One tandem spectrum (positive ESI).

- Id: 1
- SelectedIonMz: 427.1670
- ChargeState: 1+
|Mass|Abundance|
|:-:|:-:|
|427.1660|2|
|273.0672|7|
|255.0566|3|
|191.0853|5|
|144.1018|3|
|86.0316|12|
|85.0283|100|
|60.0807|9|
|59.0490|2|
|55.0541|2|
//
Ranked ion formulas (unconfirmed): C14H27N4O11+ (85% of fragment height). The spectrum may be mixed. tR 9.4 min. Energy setting: 35.

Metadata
Sample origin: Homo sapiens
Instrument: Thermo Orbitrap Fusion Lumos Tribrid
Sample: clinical group: leukemia, short-term responder to CD19 CAR T therapy; method: reversed-phase positive; material: bone marrow serum; time: day 28 after CAR T infusion; treatment: CD19 CAR T cell therapy; outcome: Short term responders
Study: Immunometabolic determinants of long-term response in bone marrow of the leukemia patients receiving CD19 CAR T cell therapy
